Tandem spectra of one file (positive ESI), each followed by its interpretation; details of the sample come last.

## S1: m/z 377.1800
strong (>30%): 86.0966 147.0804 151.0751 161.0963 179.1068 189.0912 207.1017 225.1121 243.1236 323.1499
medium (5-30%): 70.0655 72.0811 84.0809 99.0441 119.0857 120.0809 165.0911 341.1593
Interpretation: The ion at 189.0912 would be the monomer if this is a proton-bound dimer. Mass differences fit 2 H2O to 341.1593, 3 H2O to 323.1499. Fragments with one fitting formula: 120.0809 C8H10N+, 119.0857 C9H11+, 86.0966 C5H12N+, 84.0809 C5H10N+, 72.0811 C4H10N+, 70.0655 C4H8N+. Commonly read as 120.0809 (phenylalanine immonium), 86.0966 (leucine or isoleucine immonium), 84.0809 (lysine or pipecolate immonium), though other structures fit. No formula scored well. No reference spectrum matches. Retention time: 2.5 min.

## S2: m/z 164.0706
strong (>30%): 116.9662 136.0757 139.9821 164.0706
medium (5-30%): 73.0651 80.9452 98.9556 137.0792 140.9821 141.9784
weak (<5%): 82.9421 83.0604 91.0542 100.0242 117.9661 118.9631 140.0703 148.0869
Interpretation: Best ion formula, uncertain: C9H10NO2+. A better scan would help confirm this. Some main peaks are unassigned, so the spectrum may be mixed. Retention time: 2.4 min.

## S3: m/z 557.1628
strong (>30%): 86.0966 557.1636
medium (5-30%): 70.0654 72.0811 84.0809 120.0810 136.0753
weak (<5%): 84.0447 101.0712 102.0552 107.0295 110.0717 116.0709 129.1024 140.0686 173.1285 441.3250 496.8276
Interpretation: Fragments with one fitting formula: 120.0810 C8H10N+, 116.0709 C5H10NO2+, 102.0552 C4H8NO2+, 101.0712 C4H9N2O+, 86.0966 C5H12N+, 84.0809 C5H10N+, 84.0447 C4H6NO+, 72.0811 C4H10N+, 70.0654 C4H8N+. Commonly read as 120.0810 (phenylalanine immonium), 86.0966 (leucine or isoleucine immonium), 84.0809 (lysine or pipecolate immonium), though other structures fit. Formula candidates: C23H29N2O14+, score 0.09. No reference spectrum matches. Retention time: 2.5 min.

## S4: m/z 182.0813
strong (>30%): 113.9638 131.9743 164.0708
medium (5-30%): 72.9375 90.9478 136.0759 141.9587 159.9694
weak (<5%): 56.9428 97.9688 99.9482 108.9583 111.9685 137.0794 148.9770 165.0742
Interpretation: Best ion formula, uncertain: C9H12NO3+. Some main peaks are unassigned, so the spectrum may be mixed. Retention time: 2.4 min.

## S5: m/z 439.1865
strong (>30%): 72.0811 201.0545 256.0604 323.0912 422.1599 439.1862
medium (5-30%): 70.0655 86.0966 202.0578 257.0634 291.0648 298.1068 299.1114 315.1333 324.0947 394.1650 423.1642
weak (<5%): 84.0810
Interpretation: Ion C24H27N2O6+, likely [M+H]+ of C24H26N2O6; structure open. Confidence 0.86. Retention time: 2.5 min.
Peak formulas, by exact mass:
70.0655 C4H8N+
72.0811 C4H10N+
84.0810 C5H10N+
86.0966 C5H12N+
201.0545 C12H9O3+
256.0604 C14H10NO4+
291.0648 C18H11O4+
298.1068 C17H16NO4+
315.1333 C17H19N2O4+
323.0912 C19H15O5+
394.1650 C23H24NO5+ (loss of CH3NO)
422.1599 C24H24NO6+ (loss of NH3)
439.1862 precursor

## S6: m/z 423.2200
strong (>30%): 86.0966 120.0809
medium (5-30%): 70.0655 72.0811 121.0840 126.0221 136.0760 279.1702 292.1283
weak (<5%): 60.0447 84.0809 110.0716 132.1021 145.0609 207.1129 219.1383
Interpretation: Best ion formula, uncertain: C20H31N4O6+. A better scan would help confirm this. Confidence 0.61. Retention time: 2.5 min.
Peak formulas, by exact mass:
70.0655 C4H8N+
72.0811 C4H10N+
86.0966 C5H12N+
110.0716 C5H8N3+
120.0809 C8H10N+
136.0760 C8H10NO+
207.1129 C11H15N2O2+
279.1702 C15H23N2O3+
292.1283 C14H18N3O4+

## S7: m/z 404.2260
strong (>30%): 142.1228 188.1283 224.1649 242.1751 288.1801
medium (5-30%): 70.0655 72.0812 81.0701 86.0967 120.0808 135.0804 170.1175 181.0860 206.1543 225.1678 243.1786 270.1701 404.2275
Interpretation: Ion C19H34NO8+, likely [M+H]+ of C19H33NO8; structure open. Confidence 0.82. Retention time: 2.4 min.
Peak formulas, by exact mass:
70.0655 C4H8N+
72.0812 C4H10N+
81.0701 C6H9+
86.0967 C5H12N+
120.0808 C8H10N+
135.0804 C9H11O+
142.1228 C8H16NO+
170.1175 C9H16NO2+
181.0860 C10H13O3+
188.1283 C9H18NO3+
206.1543 C13H20NO+
224.1649 C13H22NO2+
242.1751 C13H24NO3+
270.1701 C14H24NO4+
288.1801 C14H26NO5+
404.2275 precursor

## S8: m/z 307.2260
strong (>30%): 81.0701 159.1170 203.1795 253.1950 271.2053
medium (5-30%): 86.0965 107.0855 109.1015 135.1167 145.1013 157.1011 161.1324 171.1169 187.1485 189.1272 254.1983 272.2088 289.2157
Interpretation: Mass differences fit H2O to 289.2157, 2 H2O to 271.2053, 3 H2O to 253.1950. Fragments with one fitting formula: 161.1324 C12H17+, 159.1170 C12H15+, 145.1013 C11H13+, 135.1167 C10H15+, 109.1015 C8H13+, 107.0855 C8H11+, 86.0965 C5H12N+, 81.0701 C6H9+. Commonly read as 86.0965 (leucine or isoleucine immonium), though other structures fit. No formula scored well. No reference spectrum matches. Retention time: 2.4 min.

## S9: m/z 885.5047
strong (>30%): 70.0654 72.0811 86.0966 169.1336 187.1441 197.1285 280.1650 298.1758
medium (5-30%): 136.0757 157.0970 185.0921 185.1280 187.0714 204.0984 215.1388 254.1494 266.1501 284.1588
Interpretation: Fragments with one fitting formula: 86.0966 C5H12N+, 72.0811 C4H10N+, 70.0654 C4H8N+. Commonly read as 86.0966 (leucine or isoleucine immonium), 70.0654 (proline immonium), though other structures fit. No formula scored well. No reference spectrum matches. Retention time: 2.5 min.

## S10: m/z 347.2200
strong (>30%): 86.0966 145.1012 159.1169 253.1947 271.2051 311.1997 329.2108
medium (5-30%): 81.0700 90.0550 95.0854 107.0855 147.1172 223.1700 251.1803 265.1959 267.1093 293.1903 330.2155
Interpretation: Mass differences fit H2O to 329.2108, 2 H2O to 311.1997, 3 H2O to 293.1903. Fragments with one fitting formula: 159.1169 C12H15+, 147.1172 C11H15+, 145.1012 C11H13+, 107.0855 C8H11+, 95.0854 C7H11+, 90.0550 C3H8NO2+, 86.0966 C5H12N+, 81.0700 C6H9+. Commonly read as 86.0966 (leucine or isoleucine immonium), though other structures fit. No formula scored well. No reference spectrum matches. Retention time: 2.4 min.

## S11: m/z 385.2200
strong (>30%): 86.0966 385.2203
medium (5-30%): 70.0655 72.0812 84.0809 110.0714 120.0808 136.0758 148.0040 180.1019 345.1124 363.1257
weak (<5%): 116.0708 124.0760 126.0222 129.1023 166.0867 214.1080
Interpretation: Fragments with one fitting formula: 120.0808 C8H10N+, 116.0708 C5H10NO2+, 86.0966 C5H12N+, 84.0809 C5H10N+, 72.0812 C4H10N+, 70.0655 C4H8N+. Commonly read as 120.0808 (phenylalanine immonium), 86.0966 (leucine or isoleucine immonium), 70.0655 (proline immonium), though other structures fit. No formula scored well. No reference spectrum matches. Retention time: 2.6 min.

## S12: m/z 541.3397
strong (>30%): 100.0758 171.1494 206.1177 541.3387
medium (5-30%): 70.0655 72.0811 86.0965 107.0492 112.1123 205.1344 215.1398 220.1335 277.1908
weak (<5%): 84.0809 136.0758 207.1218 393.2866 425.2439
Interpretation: Ion C30H45N4O5+, likely [M+H]+ of C30H44N4O5; structure open. Class: Phenols. Confidence 0.83. Retention time: 2.4 min.
Peak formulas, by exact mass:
70.0655 C4H8N+
72.0811 C4H10N+
86.0965 C5H12N+
100.0758 C5H10NO+
107.0492 C7H7O+
112.1123 C7H14N+
171.1494 C9H19N2O+
205.1344 C12H17N2O+
206.1177 C12H16NO2+
215.1398 C10H19N2O3+
220.1335 C13H18NO2+
277.1908 C16H25N2O2+
393.2866 C21H37N4O3+
541.3387 precursor
Chance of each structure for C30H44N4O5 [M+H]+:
CC(=O)NCCCNCCCCN(CCCNC(=O)CCc1ccc(O)cc1)C(=O)CCc1ccc(O)cc1 (in silico): 20%
none of these: 80%

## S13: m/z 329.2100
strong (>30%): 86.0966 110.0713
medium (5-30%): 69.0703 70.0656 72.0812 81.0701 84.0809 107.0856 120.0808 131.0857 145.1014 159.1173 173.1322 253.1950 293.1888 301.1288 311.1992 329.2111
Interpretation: Mass differences fit H2O to 311.1992. Fragments with one fitting formula: 173.1322 C13H17+, 159.1173 C12H15+, 145.1014 C11H13+, 131.0857 C10H11+, 120.0808 C8H10N+, 107.0856 C8H11+, 86.0966 C5H12N+, 84.0809 C5H10N+, 81.0701 C6H9+, 72.0812 C4H10N+, 70.0656 C4H8N+, 69.0703 C5H9+. Commonly read as 86.0966 (leucine or isoleucine immonium), 70.0656 (proline immonium), though other structures fit. No formula scored well. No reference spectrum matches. Retention time: 2.4 min.

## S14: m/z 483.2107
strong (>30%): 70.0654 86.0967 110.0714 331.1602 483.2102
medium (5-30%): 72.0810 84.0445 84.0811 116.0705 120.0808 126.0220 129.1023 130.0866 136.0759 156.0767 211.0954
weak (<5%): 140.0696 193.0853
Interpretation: Fragments with one fitting formula: 120.0808 C8H10N+, 116.0705 C5H10NO2+, 86.0967 C5H12N+, 84.0811 C5H10N+, 84.0445 C4H6NO+, 72.0810 C4H10N+, 70.0654 C4H8N+. Commonly read as 120.0808 (phenylalanine immonium), 86.0967 (leucine or isoleucine immonium), 84.0811 (lysine or pipecolate immonium), though other structures fit. No formula scored well. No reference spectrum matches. Retention time: 2.4 min.

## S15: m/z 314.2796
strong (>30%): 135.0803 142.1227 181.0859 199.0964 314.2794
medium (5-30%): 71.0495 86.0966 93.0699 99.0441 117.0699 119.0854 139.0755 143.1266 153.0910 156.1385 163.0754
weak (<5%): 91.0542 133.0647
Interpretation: Fragments with one fitting formula: 93.0699 C7H9+, 86.0966 C5H12N+. No formula scored well. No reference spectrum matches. Retention time: 2.5 min.

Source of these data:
Organism: Mus musculus
MS platform: Q Exactive
Preparation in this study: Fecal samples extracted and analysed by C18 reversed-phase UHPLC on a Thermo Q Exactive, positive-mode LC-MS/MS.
Material: feces
Strain: C57BL/6N
Method: C18 RP UHPLC, Q Exactive, positive mode
Treatment: control (no sleep disruption)
Time: day 4 of sleep disruption
Medium: high-fat diet
Latitude and longitude as deposited: 42.06 N, 87.67 W
Dataset: ONR MouseStudy
